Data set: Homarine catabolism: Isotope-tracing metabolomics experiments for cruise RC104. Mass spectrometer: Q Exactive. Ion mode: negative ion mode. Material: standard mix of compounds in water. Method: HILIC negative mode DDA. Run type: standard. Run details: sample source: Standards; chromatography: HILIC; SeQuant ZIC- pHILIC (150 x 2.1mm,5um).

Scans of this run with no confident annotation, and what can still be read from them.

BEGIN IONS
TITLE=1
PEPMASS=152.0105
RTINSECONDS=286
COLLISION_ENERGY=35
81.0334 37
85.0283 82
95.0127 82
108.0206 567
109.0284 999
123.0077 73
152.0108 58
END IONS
Precursor loses CO2 to 108.0206. Low-mass fragments fit 95.0127 C5H3O2-, 85.0283 C4H5O2-. Formula: undetermined. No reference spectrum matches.

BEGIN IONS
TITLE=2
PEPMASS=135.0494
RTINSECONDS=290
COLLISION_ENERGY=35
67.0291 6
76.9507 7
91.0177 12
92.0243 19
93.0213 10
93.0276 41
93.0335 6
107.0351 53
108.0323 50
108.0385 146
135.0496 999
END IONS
Precursor loses HCN to 108.0385. Formula: undetermined. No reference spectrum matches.

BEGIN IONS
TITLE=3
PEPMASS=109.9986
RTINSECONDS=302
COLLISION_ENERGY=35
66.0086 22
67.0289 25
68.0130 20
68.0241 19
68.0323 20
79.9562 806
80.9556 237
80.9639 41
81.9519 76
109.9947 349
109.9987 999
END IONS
Reads as inorganic or metal-containing ion. (p = 0.80)

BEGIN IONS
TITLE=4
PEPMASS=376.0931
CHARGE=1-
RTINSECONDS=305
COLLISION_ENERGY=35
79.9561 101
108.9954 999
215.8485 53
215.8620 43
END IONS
Formula: undetermined. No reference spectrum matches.

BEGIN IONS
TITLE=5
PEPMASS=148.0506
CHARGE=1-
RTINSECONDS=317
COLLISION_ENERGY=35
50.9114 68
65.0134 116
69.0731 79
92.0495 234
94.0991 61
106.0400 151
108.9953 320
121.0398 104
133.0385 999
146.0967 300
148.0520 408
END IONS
Low-mass fragments fit 106.0400 C5H4N3-, 92.0495 C6H6N-. Formula: undetermined. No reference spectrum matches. The spectrum may be mixed.

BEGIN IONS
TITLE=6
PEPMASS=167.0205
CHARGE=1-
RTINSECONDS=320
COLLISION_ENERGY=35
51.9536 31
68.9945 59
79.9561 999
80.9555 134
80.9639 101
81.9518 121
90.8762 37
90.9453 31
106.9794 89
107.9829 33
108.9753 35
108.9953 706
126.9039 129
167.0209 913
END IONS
Reads as inorganic or metal-containing ion. (p = 0.65) The spectrum may be mixed.

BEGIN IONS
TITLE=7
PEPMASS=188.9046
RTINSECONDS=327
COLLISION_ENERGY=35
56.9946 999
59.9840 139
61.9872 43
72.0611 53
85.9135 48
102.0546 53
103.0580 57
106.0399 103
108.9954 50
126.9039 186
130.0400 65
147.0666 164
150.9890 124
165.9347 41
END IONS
Formula: undetermined. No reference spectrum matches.

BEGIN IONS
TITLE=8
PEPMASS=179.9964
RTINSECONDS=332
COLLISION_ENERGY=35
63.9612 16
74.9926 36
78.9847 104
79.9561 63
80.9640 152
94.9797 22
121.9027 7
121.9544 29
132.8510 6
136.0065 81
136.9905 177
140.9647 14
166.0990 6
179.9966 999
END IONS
Reads as inorganic or metal-containing ion. (p = 0.80)

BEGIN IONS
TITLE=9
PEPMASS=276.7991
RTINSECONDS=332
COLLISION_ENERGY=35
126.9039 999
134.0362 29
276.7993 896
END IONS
Reads as inorganic or metal-containing ion. (p = 0.65)

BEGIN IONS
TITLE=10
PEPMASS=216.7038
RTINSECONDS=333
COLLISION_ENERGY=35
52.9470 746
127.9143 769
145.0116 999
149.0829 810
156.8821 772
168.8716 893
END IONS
Reads as inorganic or metal-containing ion. (p = 0.65)

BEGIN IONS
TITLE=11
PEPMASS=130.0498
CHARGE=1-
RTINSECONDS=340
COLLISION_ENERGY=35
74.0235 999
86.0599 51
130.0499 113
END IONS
Ion C5H8NO3-, likely [M-H]- of C5H9NO3; structure open. (p = 0.89).
Ranked candidates for C5H9NO3 [M-H]-: 4-hydroxyproline, O=C(O)C1CC(O)CN1: 0.14; none of these: 0.86
Peak assignments: 74.0235 = C2H4NO2-; 86.0599 = C4H8NO-; 130.0499 = C5H8NO3- (precursor)

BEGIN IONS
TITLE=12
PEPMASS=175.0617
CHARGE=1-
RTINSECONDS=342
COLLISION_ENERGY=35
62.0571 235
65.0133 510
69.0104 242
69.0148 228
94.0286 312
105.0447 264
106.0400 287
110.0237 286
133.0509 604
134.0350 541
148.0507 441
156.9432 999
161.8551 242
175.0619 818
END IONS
Ion formula probably C8H7N4O-. A better scan would help confirm this. (p = 0.70).
Peak assignments: 65.0133 = C3HN2-; 94.0286 = C5H4NO-; 105.0447 = C6H5N2-; 106.0400 = C5H4N3-; 133.0509 = C6H5N4-; 134.0350 = C6H4N3O-; 148.0507 = C7H6N3O-; 175.0619 = C8H7N4O- (precursor)

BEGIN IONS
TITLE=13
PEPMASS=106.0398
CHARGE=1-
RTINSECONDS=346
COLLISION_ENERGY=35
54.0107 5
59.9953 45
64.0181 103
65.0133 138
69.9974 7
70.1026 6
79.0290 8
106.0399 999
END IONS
Low-mass fragments fit 79.0290 C4H3N2-, 64.0181 C4H2N-. Formula: undetermined. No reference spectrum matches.

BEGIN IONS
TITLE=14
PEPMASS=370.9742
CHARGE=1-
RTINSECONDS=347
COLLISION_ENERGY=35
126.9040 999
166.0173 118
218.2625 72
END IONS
Reads as inorganic or metal-containing ion. (p = 0.65)

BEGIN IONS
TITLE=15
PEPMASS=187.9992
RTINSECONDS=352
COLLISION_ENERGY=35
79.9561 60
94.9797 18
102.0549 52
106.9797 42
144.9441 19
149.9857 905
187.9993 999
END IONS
Tentatively N-Acetyltaurine, CC(=O)NCCS(=O)(=O)O (C4H9NO4S, [M+Na-2H]-). Likely class: Organic sulfonic acids and derivatives. This ion alone may not settle the call. (p = 0.67).
Peak assignments: 106.9797 = C2H3O3S-; 149.9857 = C3H4NO4S-; 187.9993 = C4H7NNaO4S- (precursor)

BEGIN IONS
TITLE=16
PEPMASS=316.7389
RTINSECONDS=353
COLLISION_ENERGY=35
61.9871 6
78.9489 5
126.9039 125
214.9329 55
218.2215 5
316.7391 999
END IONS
Reads as inorganic or metal-containing ion. (p = 0.65)

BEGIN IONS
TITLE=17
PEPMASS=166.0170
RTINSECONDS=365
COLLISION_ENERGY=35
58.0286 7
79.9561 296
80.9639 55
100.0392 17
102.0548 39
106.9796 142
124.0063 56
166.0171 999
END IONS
[M-H]- of C4H9NO4S, probably N-Acetyltaurine, CC(=O)NCCS(=O)(=O)O. Likely class: Organic sulfonic acids and derivatives. (p = 0.75).
Ranked candidates for C4H9NO4S [M-H]-: N-Acetyltaurine, CC(=O)NCCS(=O)(=O)O: 0.75; none of these: 0.25
Peak assignments: 80.9639 = HO3S-; 100.0392 = C4H6NO2-; 102.0548 = C4H8NO2-; 106.9796 = C2H3O3S-; 124.0063 = C2H6NO3S- taurine; 166.0171 = C4H8NO4S- (precursor)

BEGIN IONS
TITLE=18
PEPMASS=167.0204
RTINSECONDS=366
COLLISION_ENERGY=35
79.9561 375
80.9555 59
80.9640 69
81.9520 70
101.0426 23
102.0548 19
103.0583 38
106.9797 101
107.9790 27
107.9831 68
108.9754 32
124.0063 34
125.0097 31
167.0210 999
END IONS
Reads as inorganic or metal-containing ion. (p = 0.80)

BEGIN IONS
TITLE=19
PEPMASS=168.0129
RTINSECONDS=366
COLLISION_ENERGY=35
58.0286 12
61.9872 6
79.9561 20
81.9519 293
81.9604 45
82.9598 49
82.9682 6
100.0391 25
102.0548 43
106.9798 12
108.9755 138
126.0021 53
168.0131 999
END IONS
Reads as inorganic or metal-containing ion. (p = 0.80)

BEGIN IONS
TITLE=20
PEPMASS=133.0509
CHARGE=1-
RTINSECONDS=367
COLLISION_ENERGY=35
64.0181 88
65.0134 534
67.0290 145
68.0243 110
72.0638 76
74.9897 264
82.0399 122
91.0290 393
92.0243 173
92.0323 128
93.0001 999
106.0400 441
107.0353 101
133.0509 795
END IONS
Ion formula probably C6H5N4-. (p = 0.86) The spectrum may be mixed.
Peak assignments: 64.0181 = C4H2N-; 65.0134 = C3HN2-; 67.0290 = C3H3N2-; 91.0290 = C5H3N2-; 92.0243 = C4H2N3-; 106.0400 = C5H4N3-; 107.0353 = C4H3N4-; 133.0509 = C6H5N4- (precursor)

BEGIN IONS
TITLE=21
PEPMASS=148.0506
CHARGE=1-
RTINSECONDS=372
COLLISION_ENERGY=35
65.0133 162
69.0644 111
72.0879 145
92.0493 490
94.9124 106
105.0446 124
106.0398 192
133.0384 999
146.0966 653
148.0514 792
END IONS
Low-mass fragments fit 106.0398 C5H4N3-, 105.0446 C6H5N2-, 92.0493 C6H6N-. Formula: undetermined. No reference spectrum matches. The spectrum may be mixed.

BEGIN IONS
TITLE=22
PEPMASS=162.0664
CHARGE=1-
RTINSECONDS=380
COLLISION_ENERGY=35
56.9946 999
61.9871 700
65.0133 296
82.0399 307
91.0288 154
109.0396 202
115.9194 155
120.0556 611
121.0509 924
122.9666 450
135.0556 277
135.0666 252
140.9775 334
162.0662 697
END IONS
Precursor loses C2H2O to 120.0556. Low-mass fragments fit 121.0509 C5H5N4-, 120.0556 C6H6N3-, 109.0396 C5H5N2O-, 91.0288 C5H3N2-, 82.0399 C3H4N3-. Formula: undetermined. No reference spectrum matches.

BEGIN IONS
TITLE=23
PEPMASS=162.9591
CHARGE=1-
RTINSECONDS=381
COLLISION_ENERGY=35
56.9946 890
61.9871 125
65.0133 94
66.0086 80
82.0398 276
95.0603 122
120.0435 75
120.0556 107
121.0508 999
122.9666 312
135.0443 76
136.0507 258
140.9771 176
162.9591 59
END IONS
Formula: undetermined. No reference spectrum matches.

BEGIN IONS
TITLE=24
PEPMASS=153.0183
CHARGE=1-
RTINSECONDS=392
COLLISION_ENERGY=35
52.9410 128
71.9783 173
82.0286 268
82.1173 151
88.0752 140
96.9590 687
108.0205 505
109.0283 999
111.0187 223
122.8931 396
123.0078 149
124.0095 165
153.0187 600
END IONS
Precursor loses CO2 to 109.0283. Low-mass fragments fit 111.0187 C4H3N2O2-, 109.0283 C6H5O2-. Formula: undetermined. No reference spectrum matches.

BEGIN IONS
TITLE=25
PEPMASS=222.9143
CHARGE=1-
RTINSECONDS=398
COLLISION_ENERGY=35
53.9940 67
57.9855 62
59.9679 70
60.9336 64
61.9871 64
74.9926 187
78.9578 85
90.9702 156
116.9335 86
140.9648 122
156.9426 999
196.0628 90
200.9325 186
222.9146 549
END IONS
Reads as inorganic or metal-containing ion. (p = 0.80)

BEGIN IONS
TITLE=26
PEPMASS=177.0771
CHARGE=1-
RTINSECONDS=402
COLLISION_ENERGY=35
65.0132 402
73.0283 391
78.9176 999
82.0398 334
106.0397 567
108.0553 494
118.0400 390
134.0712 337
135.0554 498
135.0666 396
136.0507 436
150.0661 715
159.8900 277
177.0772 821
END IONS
Low-mass fragments fit 134.0712 C7H8N3-, 118.0400 C6H4N3-, 108.0553 C5H6N3-, 106.0397 C5H4N3-, 82.0398 C3H4N3-, 73.0283 C3H5O2-. Formula: undetermined. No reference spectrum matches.

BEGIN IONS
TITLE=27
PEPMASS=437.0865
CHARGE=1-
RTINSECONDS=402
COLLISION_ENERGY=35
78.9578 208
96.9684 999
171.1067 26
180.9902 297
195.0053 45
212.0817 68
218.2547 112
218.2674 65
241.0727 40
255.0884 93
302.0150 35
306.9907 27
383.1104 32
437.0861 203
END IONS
Reads as inorganic or metal-containing ion. (p = 0.80)

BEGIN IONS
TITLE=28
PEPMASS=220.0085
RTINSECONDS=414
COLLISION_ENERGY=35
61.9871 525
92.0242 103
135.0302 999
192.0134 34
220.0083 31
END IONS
Formula: undetermined. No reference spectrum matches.

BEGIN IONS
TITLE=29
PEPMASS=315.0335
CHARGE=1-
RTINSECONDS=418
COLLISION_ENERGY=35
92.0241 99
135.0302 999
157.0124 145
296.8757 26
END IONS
Low-mass fragments fit 157.0124 C6H5O5-, 92.0241 C4H2N3-. Formula: undetermined. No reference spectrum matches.
